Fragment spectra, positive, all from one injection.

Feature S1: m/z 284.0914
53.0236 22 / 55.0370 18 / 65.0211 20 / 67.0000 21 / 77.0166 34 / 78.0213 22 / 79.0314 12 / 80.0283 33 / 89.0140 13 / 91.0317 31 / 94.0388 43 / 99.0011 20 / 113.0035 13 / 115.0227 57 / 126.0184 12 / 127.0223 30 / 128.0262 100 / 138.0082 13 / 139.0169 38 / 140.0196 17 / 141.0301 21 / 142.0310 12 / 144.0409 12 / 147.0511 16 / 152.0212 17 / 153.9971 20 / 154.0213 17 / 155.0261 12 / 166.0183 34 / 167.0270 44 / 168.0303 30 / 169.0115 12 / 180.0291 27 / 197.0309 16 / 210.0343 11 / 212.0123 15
Tentative composition C16H14NO4+. This ion alone may not settle the call. Much of the strong signal is not assigned to this ion. RT 76 s.

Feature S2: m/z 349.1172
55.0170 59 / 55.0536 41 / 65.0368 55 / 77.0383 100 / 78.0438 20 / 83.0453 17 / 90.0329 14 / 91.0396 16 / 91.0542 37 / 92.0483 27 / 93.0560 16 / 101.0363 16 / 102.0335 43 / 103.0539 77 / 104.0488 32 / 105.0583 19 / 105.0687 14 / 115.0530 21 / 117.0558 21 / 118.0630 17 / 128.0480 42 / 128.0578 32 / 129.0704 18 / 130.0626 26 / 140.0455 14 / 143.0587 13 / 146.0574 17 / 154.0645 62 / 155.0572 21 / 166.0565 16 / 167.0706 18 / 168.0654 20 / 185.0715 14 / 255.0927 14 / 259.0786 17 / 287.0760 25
Formula candidates: C20H17N2O4+ 0.53. The first would be C20H16N2O4 as [M+H]+. Assuming C20H17N2O4+: peaks explained: 255.0927 C18H11N2+, 185.0715 C11H9N2O+, 168.0654 C8H10NO3+, 167.0706 C9H11O3+, 154.0645 C11H8N+, 143.0587 C9H7N2+, 129.0704 C10H9+, 128.0480 C9H6N+, 117.0558 C5H9O3+, 115.0530 C9H7+, 105.0687 C8H9+, 104.0488 C7H6N+, 103.0539 C8H7+, 102.0335 C7H4N+, 92.0483 C6H6N+, 91.0542 C7H7+, 91.0396 C3H7O3+, 90.0329 C6H4N+, 77.0383 C6H5+, 65.0368 C5H5+, 55.0536 C4H7+, 55.0170 C3H3O+. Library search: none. RT 91 s.

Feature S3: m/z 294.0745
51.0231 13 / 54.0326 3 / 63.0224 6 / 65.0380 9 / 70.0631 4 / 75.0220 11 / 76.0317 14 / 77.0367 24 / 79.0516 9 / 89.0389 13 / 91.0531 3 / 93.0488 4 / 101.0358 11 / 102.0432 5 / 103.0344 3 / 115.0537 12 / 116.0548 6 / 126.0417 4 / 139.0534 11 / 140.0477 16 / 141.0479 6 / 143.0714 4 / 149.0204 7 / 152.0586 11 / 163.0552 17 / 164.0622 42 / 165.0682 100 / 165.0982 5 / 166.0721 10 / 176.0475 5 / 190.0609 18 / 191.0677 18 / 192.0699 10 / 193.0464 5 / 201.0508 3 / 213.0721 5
Low-mass fragments fit 89.0389 C7H5+, 51.0231 C4H3+. Formula candidates: C9H16N3O6S+ 0.14. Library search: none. RT 98 s.

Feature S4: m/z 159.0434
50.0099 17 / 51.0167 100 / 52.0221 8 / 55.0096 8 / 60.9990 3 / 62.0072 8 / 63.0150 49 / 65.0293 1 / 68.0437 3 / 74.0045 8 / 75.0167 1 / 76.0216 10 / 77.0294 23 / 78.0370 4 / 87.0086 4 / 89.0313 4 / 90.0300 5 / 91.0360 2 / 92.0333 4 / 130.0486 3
Composition C10H7O2+; not identified further. A better scan would help confirm this. Much of the strong signal is not assigned to this ion. RT 99 s.

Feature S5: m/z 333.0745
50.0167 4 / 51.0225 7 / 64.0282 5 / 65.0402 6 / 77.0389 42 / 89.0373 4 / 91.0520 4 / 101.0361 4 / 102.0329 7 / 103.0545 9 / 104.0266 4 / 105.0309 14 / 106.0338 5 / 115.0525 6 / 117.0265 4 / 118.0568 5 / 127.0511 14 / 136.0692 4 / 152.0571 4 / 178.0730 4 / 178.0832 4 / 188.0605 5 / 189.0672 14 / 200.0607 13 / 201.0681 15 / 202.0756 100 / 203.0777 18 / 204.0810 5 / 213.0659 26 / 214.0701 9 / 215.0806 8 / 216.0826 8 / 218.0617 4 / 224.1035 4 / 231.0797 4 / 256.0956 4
Tentatively fluorescein, O=C1OC2(c3ccc(O)cc3Oc3cc(O)ccc32)c2ccccc21 (C20H12O5, [M+H]+). Confidence 0.57. RT 103 s.
Peak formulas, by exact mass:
- 231.0797 C17H11O+
- 201.0681 C16H9+
- 115.0525 C9H7+
- 103.0545 C8H7+
- 77.0389 C6H5+
- 51.0225 C4H3+
Candidates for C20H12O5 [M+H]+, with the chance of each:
- fluorescein, O=C1OC2(c3ccc(O)cc3Oc3cc(O)ccc32)c2ccccc21, p=0.57
- none of these, p=0.43

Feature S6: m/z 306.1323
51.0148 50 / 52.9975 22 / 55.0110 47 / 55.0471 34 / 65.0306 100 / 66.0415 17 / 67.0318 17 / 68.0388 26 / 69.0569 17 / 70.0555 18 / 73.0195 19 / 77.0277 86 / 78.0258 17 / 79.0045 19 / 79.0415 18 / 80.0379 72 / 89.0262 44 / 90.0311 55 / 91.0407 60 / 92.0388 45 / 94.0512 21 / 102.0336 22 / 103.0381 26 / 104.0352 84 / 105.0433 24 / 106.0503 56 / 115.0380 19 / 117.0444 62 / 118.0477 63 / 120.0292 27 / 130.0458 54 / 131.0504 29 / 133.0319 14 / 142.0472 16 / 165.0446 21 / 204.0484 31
Low-mass fragments fit 103.0381 C4H7O3+. No formula scored well. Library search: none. RT 107 s.

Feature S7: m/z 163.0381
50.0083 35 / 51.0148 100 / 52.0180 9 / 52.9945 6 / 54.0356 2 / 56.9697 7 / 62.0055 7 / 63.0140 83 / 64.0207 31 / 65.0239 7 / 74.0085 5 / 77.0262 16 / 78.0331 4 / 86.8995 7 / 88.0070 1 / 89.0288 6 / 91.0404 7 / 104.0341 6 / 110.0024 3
Tentative composition C9H7O3+. A better scan would help confirm this. Much of the strong signal is not assigned to this ion. RT 107 s.

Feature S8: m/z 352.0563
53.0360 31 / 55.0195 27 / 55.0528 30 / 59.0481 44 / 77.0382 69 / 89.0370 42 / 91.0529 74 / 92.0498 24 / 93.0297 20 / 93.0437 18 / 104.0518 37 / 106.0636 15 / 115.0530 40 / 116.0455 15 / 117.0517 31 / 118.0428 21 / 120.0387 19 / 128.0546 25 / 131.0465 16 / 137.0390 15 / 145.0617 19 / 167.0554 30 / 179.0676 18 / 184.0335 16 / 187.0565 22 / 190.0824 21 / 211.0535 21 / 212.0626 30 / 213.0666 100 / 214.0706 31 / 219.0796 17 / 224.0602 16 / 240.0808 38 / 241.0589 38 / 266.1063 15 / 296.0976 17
Low-mass fragments fit 92.0498 C6H6N+, 59.0481 C3H7O+, 55.0528 C4H7+. No formula scored well. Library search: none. RT 109 s.

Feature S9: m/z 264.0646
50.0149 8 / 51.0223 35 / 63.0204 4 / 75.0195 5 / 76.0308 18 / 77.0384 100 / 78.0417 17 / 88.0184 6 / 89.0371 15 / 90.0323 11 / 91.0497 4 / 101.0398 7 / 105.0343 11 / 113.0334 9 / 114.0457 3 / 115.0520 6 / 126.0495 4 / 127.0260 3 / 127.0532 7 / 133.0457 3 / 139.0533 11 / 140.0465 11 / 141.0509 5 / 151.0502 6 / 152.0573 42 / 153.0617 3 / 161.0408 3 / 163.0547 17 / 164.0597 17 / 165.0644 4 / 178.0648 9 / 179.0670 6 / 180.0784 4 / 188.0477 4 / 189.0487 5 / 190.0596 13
Tentative composition C16H10NO3+. Confidence 0.51. RT 111 s.
Peak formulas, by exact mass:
- 180.0784 C13H10N+ (loss of C3O3)
- 178.0648 C13H8N+ (loss of C3H2O3)
- 163.0547 C13H7+
- 139.0533 C11H7+
- 127.0532 C10H7+
- 105.0343 C7H5O+
- 101.0398 C8H5+
- 90.0323 C6H4N+
- 89.0371 C7H5+
- 77.0384 C6H5+
- 51.0223 C4H3+

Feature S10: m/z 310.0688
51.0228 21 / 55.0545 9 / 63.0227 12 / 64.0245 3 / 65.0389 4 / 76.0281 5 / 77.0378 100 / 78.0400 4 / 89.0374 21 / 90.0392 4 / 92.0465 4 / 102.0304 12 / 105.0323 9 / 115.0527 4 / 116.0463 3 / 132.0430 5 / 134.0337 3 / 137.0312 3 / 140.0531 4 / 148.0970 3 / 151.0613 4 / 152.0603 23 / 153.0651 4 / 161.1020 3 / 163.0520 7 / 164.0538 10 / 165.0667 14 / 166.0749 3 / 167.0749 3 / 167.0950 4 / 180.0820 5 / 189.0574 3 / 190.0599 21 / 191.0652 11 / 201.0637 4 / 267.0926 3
Low-mass fragments fit 55.0545 C4H7+. Formula candidates: C9H16N3O7S+ 0.14. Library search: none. RT 111 s.

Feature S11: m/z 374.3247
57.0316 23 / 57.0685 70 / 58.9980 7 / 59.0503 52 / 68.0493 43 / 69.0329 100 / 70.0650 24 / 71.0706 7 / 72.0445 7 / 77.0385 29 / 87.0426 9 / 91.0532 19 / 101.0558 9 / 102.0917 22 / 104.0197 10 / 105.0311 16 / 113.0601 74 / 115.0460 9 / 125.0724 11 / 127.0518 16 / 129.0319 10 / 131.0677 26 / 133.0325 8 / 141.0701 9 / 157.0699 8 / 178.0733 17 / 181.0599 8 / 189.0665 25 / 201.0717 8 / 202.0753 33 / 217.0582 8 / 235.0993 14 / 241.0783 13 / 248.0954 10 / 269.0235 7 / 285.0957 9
Formula candidates: C21H44NO4+ 0.69. Assuming C21H44NO4+: assigned ions: 113.0601 C6H9O2+, 91.0532 C7H7+, 87.0426 C4H7O2+, 77.0385 C6H5+, 69.0329 C4H5O+, 59.0503 C3H7O+, 57.0685 C4H9+. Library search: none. RT 128 s.

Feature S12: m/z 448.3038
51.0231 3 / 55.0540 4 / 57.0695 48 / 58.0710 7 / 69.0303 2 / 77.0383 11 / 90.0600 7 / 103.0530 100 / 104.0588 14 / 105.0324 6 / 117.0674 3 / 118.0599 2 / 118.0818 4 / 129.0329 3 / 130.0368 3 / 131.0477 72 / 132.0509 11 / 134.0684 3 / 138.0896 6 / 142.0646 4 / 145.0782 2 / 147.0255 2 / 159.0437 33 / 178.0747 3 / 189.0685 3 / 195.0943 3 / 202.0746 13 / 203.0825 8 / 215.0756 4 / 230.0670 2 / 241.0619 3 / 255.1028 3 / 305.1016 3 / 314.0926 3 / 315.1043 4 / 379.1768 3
Tentative composition C26H42NO5+. Confidence 0.58. RT 135 s.
Peak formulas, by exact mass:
- 159.0437 C10H7O2+
- 138.0896 C8H12NO+
- 131.0477 C9H7O+
- 105.0324 C7H5O+
- 103.0530 C8H7+
- 77.0383 C6H5+
- 57.0695 C4H9+
- 55.0540 C4H7+

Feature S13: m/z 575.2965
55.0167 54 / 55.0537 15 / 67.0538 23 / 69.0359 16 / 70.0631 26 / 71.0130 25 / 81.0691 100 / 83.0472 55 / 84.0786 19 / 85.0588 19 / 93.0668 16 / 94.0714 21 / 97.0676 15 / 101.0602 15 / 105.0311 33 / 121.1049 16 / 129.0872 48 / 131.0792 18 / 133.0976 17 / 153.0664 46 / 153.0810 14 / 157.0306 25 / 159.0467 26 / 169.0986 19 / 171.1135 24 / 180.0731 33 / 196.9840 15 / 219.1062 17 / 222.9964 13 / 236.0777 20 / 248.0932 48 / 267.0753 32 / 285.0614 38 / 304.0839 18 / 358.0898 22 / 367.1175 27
Low-mass fragments fit 71.0130 C3H3O2+, 55.0537 C4H7+, 55.0167 C3H3O+. No formula scored well. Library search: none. RT 153 s.

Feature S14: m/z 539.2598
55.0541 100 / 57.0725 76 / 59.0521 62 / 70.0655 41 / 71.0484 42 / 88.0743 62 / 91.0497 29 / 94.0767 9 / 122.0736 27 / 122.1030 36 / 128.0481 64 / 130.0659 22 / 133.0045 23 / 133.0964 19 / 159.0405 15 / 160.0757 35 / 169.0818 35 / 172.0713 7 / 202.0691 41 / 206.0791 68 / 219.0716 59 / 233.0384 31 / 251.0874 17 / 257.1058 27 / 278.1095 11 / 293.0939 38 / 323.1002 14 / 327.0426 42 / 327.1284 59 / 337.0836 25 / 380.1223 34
Low-mass fragments fit 88.0743 C4H10NO+, 70.0655 C4H8N+, 55.0541 C4H7+. Commonly read as 70.0655 (proline immonium), though other structures fit. No formula scored well. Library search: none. RT 157 s.

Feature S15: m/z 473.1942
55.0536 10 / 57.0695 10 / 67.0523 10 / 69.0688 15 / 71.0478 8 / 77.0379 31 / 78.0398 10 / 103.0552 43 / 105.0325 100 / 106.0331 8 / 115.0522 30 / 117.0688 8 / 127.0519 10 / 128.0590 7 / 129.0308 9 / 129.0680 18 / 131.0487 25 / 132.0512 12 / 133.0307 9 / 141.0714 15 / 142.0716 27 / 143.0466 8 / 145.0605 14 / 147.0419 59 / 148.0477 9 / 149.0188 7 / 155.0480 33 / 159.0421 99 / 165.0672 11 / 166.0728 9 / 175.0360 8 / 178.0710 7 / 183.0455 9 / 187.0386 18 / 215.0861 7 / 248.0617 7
Low-mass fragments fit 69.0688 C5H9+, 57.0695 C4H9+, 55.0536 C4H7+. No formula scored well. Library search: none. RT 161 s.

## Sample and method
Species: Antarctic bacteria
MS platform: Agilent QTOF
This injection: treatment: lipopolysaccharide (LPS); medium: YES
Study: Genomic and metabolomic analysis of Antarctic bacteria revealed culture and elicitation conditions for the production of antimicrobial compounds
Tags: Metabolome, Antarctic, Bacteria
